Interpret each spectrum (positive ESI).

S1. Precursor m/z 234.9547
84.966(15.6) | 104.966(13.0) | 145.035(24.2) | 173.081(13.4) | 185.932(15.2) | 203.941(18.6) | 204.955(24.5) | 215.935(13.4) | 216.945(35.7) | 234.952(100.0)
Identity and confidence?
Mass differences fit H2O to 216.945. No confident formula. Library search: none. Elutes at 119 s.

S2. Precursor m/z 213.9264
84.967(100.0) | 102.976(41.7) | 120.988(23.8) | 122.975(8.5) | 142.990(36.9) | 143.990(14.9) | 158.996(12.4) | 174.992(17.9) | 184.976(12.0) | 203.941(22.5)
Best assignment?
Likely inorganic or metal-containing ion. A better scan would help confirm this. Elutes at 119 s.

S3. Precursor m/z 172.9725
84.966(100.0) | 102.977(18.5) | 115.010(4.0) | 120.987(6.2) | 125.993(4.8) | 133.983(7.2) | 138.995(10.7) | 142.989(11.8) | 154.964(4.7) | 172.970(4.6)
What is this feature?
Likely inorganic or metal-containing ion. Elutes at 120 s.

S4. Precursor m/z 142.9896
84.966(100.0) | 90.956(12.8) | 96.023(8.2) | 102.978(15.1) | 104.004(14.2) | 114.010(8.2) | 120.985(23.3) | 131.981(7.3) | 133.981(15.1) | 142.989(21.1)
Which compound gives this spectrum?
Likely inorganic or metal-containing ion. Elutes at 120 s.

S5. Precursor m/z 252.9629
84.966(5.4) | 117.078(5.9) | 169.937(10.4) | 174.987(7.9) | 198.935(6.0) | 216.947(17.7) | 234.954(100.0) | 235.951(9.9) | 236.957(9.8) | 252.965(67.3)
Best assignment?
Likely inorganic or metal-containing ion. Elutes at 120 s.

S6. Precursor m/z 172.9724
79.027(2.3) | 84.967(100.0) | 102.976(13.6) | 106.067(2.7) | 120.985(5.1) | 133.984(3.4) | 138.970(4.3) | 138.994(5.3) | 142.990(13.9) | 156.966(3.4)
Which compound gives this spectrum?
Likely inorganic or metal-containing ion. Elutes at 121 s.

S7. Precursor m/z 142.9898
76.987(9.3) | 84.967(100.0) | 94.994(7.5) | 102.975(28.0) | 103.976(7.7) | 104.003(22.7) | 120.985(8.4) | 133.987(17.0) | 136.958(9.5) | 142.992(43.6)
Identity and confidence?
Likely inorganic or metal-containing ion. Elutes at 121 s.

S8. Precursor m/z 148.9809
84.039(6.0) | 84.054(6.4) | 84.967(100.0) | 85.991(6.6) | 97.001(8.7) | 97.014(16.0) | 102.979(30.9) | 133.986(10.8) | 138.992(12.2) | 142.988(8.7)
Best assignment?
Likely inorganic or metal-containing ion. A better scan would help confirm this. Elutes at 122 s.

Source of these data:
Mass spectrometer: impact
Method: aqueous extract, LC-MS positive
Run type: pooled QC
Dataset: Leishmania major ear infection Apr 2017
Tags: cutaneous leishmaniasis, ear
